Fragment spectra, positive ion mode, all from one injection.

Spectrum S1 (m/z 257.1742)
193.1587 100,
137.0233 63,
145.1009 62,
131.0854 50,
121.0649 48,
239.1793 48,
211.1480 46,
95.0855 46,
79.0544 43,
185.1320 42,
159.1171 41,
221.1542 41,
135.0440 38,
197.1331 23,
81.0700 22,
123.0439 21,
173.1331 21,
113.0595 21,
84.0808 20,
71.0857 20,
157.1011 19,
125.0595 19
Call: Neutral losses: 2 H2O to 221.1542, CH2O2 + H2O to 193.1587. Small ions: 125.0595 C7H9O2+, 113.0595 C6H9O2+, 95.0855 C7H11+, 84.0808 C5H10N+, 81.0700 C6H9+, 79.0544 C6H7+, 71.0857 C5H11+. Formula: undetermined. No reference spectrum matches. Observed at 224 s.

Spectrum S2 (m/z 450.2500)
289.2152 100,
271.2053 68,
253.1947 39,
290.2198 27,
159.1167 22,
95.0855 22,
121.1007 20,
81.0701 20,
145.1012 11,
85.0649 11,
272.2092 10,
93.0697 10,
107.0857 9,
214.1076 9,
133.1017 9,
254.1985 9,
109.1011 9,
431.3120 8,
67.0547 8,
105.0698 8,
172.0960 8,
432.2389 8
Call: Small ions: 159.1167 C12H15+, 145.1012 C11H13+, 133.1017 C10H13+, 121.1007 C9H13+, 109.1011 C8H13+, 107.0857 C8H11+, 105.0698 C8H9+, 95.0855 C7H11+, 93.0697 C7H9+, 85.0649 C5H9O+, 81.0701 C6H9+, 67.0547 C5H7+. Formula: undetermined. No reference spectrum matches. Observed at 312 s.

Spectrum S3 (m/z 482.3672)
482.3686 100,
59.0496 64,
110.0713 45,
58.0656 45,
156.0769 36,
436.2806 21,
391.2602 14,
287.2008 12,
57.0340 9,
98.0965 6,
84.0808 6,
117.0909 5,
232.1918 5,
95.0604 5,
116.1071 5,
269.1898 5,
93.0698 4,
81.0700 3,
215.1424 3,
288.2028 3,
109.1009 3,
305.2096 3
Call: Small ions: 156.0769 C6H10N3O2+, 117.0909 C6H13O2+, 116.1071 C6H14NO+, 110.0713 C5H8N3+, 98.0965 C6H12N+, 95.0604 C5H7N2+, 93.0698 C7H9+, 84.0808 C5H10N+, 81.0700 C6H9+, 59.0496 C3H7O+, 58.0656 C3H8N+, 57.0340 C3H5O+. Formula: undetermined. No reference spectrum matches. Observed at 232 s.

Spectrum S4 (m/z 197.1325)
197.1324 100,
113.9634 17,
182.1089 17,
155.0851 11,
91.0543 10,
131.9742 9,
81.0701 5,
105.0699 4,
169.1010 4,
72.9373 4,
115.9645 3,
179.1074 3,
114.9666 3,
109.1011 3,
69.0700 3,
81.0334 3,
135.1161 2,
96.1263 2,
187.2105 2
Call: Best ion formula, uncertain: C15H17+. Possibly formed in the source. Observed at 281 s.
Annotated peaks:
69.0700: C5H9+ loss of C10H8
81.0701: C6H9+ loss of C9H8
91.0543: C7H7+ loss of C8H10
105.0699: C8H9+ loss of C7H8
109.1011: C8H13+ loss of C7H4
155.0851: C12H11+ loss of C3H6
169.1010: C13H13+ loss of C2H4
182.1089: C14H14+•
197.1324: C15H17+ (precursor)

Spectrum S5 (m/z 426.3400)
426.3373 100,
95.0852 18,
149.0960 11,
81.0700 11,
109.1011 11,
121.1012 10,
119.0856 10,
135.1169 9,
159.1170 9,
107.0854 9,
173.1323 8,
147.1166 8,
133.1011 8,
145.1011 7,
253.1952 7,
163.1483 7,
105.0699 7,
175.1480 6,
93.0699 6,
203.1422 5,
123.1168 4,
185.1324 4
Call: Small ions: 173.1323 C13H17+, 163.1483 C12H19+, 159.1170 C12H15+, 149.0960 C10H13O+, 147.1166 C11H15+, 145.1011 C11H13+, 135.1169 C10H15+, 133.1011 C10H13+, 123.1168 C9H15+, 121.1012 C9H13+, 119.0856 C9H11+, 109.1011 C8H13+, 107.0854 C8H11+, 105.0699 C8H9+, 95.0852 C7H11+, 93.0699 C7H9+, 81.0700 C6H9+. Formula: undetermined. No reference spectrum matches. Observed at 314 s.

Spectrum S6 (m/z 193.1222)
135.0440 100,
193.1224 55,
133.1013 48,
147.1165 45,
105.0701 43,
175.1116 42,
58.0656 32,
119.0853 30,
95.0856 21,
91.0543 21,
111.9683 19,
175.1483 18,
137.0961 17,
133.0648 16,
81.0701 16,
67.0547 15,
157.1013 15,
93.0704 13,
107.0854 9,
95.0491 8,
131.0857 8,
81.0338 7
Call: [M+H-H2O]+ of C12H18O3; a weak lead is Jasmonic acid, CCC=CCC1C(=O)CCC1CC(=O)O or something close to it. Observed at 289 s.
Structure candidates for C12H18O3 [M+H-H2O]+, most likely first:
14% Jasmonic acid, CCC=CCC1C(=O)CCC1CC(=O)O
86% not listed
Annotated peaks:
67.0547: C5H7+ loss of C7H10O2
81.0338: C5H5O+ loss of C7H12O
81.0701: C6H9+ loss of C6H8O2
91.0543: C7H7+ loss of C5H10O2
93.0704: C7H9+ loss of C5H8O2
95.0491: C6H7O+ loss of C6H10O
95.0856: C7H11+ loss of C5H6O2
105.0701: C8H9+ loss of C4H8O2
107.0854: C8H11+ loss of C4H6O2
119.0853: C9H11+ loss of C3H6O2
131.0857: C10H11+ loss of C2H6O2
133.0648: C9H9O+ loss of C3H8O
133.1013: C10H13+ loss of C2H4O2
135.0440: C8H7O2+ loss of C4H10
137.0961: C9H13O+ loss of C3H4O
147.1165: C11H15+ loss of CH2O2
157.1013: C12H13+ loss of 2 H2O
175.1116: C12H15O+ loss of H2O
193.1224: C12H17O2+ (precursor)

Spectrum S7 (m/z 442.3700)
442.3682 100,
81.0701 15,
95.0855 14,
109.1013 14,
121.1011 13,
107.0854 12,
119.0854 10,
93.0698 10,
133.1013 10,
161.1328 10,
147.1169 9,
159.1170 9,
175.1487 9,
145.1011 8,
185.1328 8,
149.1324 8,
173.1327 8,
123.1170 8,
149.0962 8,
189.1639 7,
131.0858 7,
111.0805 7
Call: Small ions: 173.1327 C13H17+, 161.1328 C12H17+, 159.1170 C12H15+, 149.1324 C11H17+, 149.0962 C10H13O+, 147.1169 C11H15+, 145.1011 C11H13+, 133.1013 C10H13+, 131.0858 C10H11+, 123.1170 C9H15+, 121.1011 C9H13+, 119.0854 C9H11+, 111.0805 C7H11O+, 109.1013 C8H13+, 107.0854 C8H11+, 95.0855 C7H11+, 93.0698 C7H9+, 81.0701 C6H9+. Formula candidates: C26H52NO2S+ (95% of fragment height). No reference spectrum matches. Observed at 293 s.

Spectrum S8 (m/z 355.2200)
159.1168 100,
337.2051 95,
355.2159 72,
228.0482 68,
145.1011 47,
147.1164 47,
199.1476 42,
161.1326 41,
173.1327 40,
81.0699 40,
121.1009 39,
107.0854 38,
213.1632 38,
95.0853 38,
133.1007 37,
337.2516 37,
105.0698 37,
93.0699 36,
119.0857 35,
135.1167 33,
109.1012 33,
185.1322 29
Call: Small ions: 173.1327 C13H17+, 161.1326 C12H17+, 159.1168 C12H15+, 147.1164 C11H15+, 145.1011 C11H13+, 135.1167 C10H15+, 133.1007 C10H13+, 121.1009 C9H13+, 119.0857 C9H11+, 109.1012 C8H13+, 107.0854 C8H11+, 105.0698 C8H9+, 95.0853 C7H11+, 93.0699 C7H9+, 81.0699 C6H9+. Formula: undetermined. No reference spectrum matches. Observed at 310 s.

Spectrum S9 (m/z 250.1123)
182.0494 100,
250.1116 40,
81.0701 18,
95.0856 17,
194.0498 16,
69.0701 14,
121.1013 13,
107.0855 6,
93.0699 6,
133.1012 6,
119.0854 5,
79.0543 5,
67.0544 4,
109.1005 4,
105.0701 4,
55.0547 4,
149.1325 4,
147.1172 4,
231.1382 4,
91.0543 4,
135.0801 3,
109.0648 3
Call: Likely formula C11H15N5S ([M+H]+, ion C11H16N5S+). This scan alone may not settle the call. Observed at 253 s.
Structure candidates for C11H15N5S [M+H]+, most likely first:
42% N-(3-methylbut-2-enyl)-2-methylsulfanyl-7H-purin-6-amine, CSc1nc(NCC=C(C)C)c2[nH]cnc2n1
58% not listed
Annotated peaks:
55.0547: C4H7+ loss of C7H9N5S
67.0544: C5H7+ loss of C6H9N5S
69.0701: C5H9+ loss of C6H7N5S
79.0543: C6H7+ loss of C5H9N5S
81.0701: C6H9+ loss of C5H7N5S
93.0699: C7H9+ loss of C4H7N5S
95.0856: C7H11+ loss of C4H5N5S
105.0701: C8H9+ loss of C3H7N5S
107.0855: C8H11+ loss of C3H5N5S
109.1005: C8H13+ loss of C3H3N5S
182.0494: C6H8N5S+ loss of C5H8
194.0498: C7H8N5S+ loss of C4H8
250.1116: C11H16N5S+ (precursor)

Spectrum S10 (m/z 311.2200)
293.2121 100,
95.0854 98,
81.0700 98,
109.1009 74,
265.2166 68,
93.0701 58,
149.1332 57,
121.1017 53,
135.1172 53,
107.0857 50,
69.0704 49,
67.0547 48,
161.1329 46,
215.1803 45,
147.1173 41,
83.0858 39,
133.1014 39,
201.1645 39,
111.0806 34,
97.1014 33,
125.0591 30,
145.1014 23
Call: Composition C18H31O4+; not identified further. Likely class: Fatty Acyls. Observed at 344 s.
Annotated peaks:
67.0547: C5H7+
69.0704: C5H9+
81.0700: C6H9+
83.0858: C6H11+
93.0701: C7H9+
95.0854: C7H11+
97.1014: C7H13+
107.0857: C8H11+
109.1009: C8H13+
111.0806: C7H11O+
121.1017: C9H13+ loss of C9H18O4
125.0591: C7H9O2+ loss of C11H22O2
133.1014: C10H13+ loss of C8H18O4
135.1172: C10H15+ loss of C8H16O4
145.1014: C11H13+ loss of C7H18O4
147.1173: C11H15+ loss of C7H16O4
149.1332: C11H17+ loss of C7H14O4
161.1329: C12H17+ loss of C6H14O4
201.1645: C15H21+ loss of C3H10O4
265.2166: C17H29O2+ loss of CH2O2

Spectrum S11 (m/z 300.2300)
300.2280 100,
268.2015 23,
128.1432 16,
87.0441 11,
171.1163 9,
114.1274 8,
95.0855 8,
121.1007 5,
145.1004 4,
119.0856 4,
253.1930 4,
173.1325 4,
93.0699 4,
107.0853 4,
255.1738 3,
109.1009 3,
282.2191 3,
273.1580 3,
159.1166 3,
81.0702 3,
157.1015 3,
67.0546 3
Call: Neutral losses: H2O to 282.2191. Small ions: 171.1163 C13H15+, 159.1166 C12H15+, 145.1004 C11H13+, 128.1432 C8H18N+, 121.1007 C9H13+, 119.0856 C9H11+, 114.1274 C7H16N+, 109.1009 C8H13+, 107.0853 C8H11+, 95.0855 C7H11+, 93.0699 C7H9+, 87.0441 C4H7O2+, 81.0702 C6H9+, 67.0546 C5H7+. Formula: undetermined. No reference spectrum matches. Observed at 247 s.

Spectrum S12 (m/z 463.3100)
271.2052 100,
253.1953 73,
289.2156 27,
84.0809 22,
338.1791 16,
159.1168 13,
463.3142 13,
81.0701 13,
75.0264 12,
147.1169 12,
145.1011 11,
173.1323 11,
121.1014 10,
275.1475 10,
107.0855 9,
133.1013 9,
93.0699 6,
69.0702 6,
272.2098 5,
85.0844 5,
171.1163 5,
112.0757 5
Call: Small ions: 173.1323 C13H17+, 159.1168 C12H15+, 147.1169 C11H15+, 145.1011 C11H13+, 133.1013 C10H13+, 121.1014 C9H13+, 107.0855 C8H11+, 93.0699 C7H9+, 84.0809 C5H10N+, 81.0701 C6H9+, 69.0702 C5H9+. Formula: undetermined. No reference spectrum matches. Observed at 282 s.

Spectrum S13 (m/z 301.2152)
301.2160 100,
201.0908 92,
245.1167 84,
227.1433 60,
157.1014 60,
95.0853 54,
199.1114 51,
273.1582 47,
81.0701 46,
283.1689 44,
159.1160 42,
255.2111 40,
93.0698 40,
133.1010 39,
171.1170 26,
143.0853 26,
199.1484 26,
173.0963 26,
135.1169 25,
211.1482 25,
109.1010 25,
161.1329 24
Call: Neutral losses: CH2O2 to 255.2111. Small ions: 171.1170 C13H15+, 161.1329 C12H17+, 157.1014 C12H13+, 143.0853 C11H11+, 135.1169 C10H15+, 133.1010 C10H13+, 109.1010 C8H13+, 95.0853 C7H11+, 93.0698 C7H9+, 81.0701 C6H9+. Formula: undetermined. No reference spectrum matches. Observed at 229 s.

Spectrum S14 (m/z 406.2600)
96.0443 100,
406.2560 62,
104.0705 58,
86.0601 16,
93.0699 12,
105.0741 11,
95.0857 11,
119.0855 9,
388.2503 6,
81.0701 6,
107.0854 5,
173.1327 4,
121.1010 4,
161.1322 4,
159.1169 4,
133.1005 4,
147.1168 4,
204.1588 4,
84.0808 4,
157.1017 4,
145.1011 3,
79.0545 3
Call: Small ions: 119.0855 C9H11+, 107.0854 C8H11+, 104.0705 C4H10NO2+, 96.0443 C5H6NO+, 95.0857 C7H11+, 93.0699 C7H9+, 86.0601 C4H8NO+, 81.0701 C6H9+. Formula candidates: C20H40NO5S+ (95% of fragment height). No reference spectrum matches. Observed at 262 s.

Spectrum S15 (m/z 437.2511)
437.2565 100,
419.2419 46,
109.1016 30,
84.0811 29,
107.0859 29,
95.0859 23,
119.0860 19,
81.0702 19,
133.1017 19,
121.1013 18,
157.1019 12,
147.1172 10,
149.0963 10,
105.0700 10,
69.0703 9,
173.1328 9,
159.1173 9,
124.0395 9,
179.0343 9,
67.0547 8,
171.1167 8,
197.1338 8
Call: Neutral losses: H2O to 419.2419. Small ions: 173.1328 C13H17+, 171.1167 C13H15+, 159.1173 C12H15+, 149.0963 C10H13O+, 147.1172 C11H15+, 124.0395 C6H6NO2+, 121.1013 C9H13+, 119.0860 C9H11+, 109.1016 C8H13+, 107.0859 C8H11+, 105.0700 C8H9+, 95.0859 C7H11+, 84.0811 C5H10N+, 81.0702 C6H9+, 69.0703 C5H9+, 67.0547 C5H7+. Formula: undetermined. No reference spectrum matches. Observed at 254 s.

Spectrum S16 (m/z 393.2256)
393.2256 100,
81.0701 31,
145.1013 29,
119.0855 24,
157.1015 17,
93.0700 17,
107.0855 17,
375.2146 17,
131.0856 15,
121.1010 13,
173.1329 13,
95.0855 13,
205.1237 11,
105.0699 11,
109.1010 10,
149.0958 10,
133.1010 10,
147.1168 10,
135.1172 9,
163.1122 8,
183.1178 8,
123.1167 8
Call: Best ion formula, uncertain: C22H33O6+. Observed at 279 s.
Structure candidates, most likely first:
14% CC(=O)OC1CC2C(C)(C)CCCC2(C)C2CCC3C(=O)OC4OC(O)C12C43 as [M+H]+
8% Forskolin, C=CC1(C)CC(=O)C2(O)C(C)(O1)C(OC(C)=O)C(O)C1C(C)(C)CCC(O)C12C as [M+H-H2O]+
78% not listed
Annotated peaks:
81.0701: C6H9+
93.0700: C7H9+
95.0855: C7H11+
105.0699: C8H9+
107.0855: C8H11+
109.1010: C8H13+
119.0855: C9H11+
121.1010: C9H13+
123.1167: C9H15+
131.0856: C10H11+
133.1010: C10H13+
135.1172: C10H15+
145.1013: C11H13+
147.1168: C11H15+
149.0958: C10H13O+
157.1015: C12H13+
163.1122: C11H15O+
173.1329: C13H17+
393.2256: C22H33O6+ (precursor)

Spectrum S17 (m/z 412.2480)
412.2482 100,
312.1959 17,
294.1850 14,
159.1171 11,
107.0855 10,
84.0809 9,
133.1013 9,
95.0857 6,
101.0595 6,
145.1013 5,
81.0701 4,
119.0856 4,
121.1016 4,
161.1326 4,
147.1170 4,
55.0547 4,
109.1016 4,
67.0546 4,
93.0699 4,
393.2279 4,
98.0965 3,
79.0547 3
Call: Likely formula C25H33NO4 ([M+H]+, ion C25H34NO4+). Observed at 254 s.
Structure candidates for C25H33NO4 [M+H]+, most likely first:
24% C=C1CC23CCC4C5(C)C=[N+]([O-])C6C2C1C(OC(=O)C(C)=CC)C(O)C3C64CCC5
5% C=C1CC23CC4C5C6(C)CC(O)CC57C(C2C(OC(=O)C(C)=CC)C1C(O)C37)N4C6 (in silico)
71% not listed
Annotated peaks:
55.0547: C4H7+
67.0546: C5H7+
79.0547: C6H7+
81.0701: C6H9+
84.0809: C5H10N+
93.0699: C7H9+
95.0857: C7H11+
98.0965: C6H12N+
101.0595: C5H9O2+
107.0855: C8H11+
109.1016: C8H13+
119.0856: C9H11+
121.1016: C9H13+
133.1013: C10H13+
145.1013: C11H13+
147.1170: C11H15+
159.1171: C12H15+
161.1326: C12H17+
294.1850: C20H24NO+ loss of C5H10O3
312.1959: C20H26NO2+ loss of C5H8O2
412.2482: C25H34NO4+ (precursor)

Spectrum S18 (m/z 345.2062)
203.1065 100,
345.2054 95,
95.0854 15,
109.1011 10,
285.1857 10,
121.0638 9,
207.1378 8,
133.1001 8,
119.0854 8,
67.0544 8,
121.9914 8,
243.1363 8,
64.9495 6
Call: Best ion formula, uncertain: C21H29O4+. Observed at 342 s.
Annotated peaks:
67.0544: C5H7+
95.0854: C7H11+
109.1011: C8H13+
119.0854: C9H11+
121.0638: C8H9O+
203.1065: C13H15O2+ loss of C8H14O2
207.1378: C13H19O2+ loss of C8H10O2
285.1857: C19H25O2+ loss of C2H4O2
345.2054: C21H29O4+ (precursor)

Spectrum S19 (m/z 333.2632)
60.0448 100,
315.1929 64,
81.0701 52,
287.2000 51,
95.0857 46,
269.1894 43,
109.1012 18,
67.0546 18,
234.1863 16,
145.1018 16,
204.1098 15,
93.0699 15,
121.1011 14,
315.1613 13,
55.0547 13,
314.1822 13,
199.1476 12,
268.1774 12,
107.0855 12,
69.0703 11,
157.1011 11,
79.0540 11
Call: Small ions: 121.1011 C9H13+, 109.1012 C8H13+, 107.0855 C8H11+, 95.0857 C7H11+, 93.0699 C7H9+, 81.0701 C6H9+, 79.0540 C6H7+, 69.0703 C5H9+, 67.0546 C5H7+, 60.0448 C2H6NO+, 55.0547 C4H7+. Formula: undetermined. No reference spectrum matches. Observed at 276 s.

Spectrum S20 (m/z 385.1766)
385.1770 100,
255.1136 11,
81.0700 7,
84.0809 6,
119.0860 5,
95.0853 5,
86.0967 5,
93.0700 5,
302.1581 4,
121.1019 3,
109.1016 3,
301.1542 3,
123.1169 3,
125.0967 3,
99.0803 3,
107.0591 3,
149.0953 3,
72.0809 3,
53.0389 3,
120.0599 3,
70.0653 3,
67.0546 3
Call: Best ion formula, uncertain: C21H25N2O5+. This scan alone may not settle the call. Observed at 225 s.
Annotated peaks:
53.0389: C4H5+
67.0546: C5H7+
70.0653: C4H8N+
72.0809: C4H10N+
81.0700: C6H9+
84.0809: C5H10N+
86.0967: C5H12N+
93.0700: C7H9+
95.0853: C7H11+
99.0803: C6H11O+
109.1016: C8H13+
119.0860: C9H11+
121.1019: C9H13+
123.1169: C9H15+
125.0967: C8H13O+
149.0953: C10H13O+
255.1136: C15H15N2O2+ loss of C6H10O3
301.1542: C17H21N2O3+ loss of C4H4O2
385.1770: C21H25N2O5+ (precursor)

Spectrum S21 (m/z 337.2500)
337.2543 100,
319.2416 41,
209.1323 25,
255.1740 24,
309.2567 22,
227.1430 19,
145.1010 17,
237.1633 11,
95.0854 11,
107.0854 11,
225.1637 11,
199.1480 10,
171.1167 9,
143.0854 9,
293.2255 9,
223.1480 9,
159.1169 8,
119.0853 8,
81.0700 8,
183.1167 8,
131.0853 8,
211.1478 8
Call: Small ions: 171.1167 C13H15+, 159.1169 C12H15+, 145.1010 C11H13+, 143.0854 C11H11+, 131.0853 C10H11+, 119.0853 C9H11+, 107.0854 C8H11+, 95.0854 C7H11+, 81.0700 C6H9+. Formula: undetermined. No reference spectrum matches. Observed at 325 s.

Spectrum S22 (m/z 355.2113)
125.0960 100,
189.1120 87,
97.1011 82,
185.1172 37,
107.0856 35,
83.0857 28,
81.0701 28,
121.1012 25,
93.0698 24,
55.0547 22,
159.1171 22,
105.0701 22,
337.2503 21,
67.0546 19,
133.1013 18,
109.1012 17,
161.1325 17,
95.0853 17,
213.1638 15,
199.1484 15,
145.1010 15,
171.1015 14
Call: Best ion formula, uncertain: C19H31O6+. Observed at 257 s.
Annotated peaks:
55.0547: C4H7+
67.0546: C5H7+
81.0701: C6H9+
83.0857: C6H11+
93.0698: C7H9+
95.0853: C7H11+
97.1011: C7H13+
105.0701: C8H9+
107.0856: C8H11+
109.1012: C8H13+
121.1012: C9H13+
125.0960: C8H13O+
133.1013: C10H13+
145.1010: C11H13+
159.1171: C12H15+ loss of C7H16O6
161.1325: C12H17+ loss of C7H14O6
171.1015: C9H15O3+ loss of C10H16O3
185.1172: C10H17O3+ loss of C9H14O3
189.1120: C9H17O4+ loss of C10H14O2
213.1638: C16H21+ loss of C3H10O6

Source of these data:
Source: Mus musculus
Instrument: Q Exactive
Material: stool
Sleep: ad libitum
Method: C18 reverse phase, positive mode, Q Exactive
Treatment: BBS (control)
Latitude and longitude as deposited: 42.06 N, 87.67 W
Time: surgery
Strain: C57BL/6N
Extract: methanol-water (1:1)
Project: ONR Primary - Stool
MassIVE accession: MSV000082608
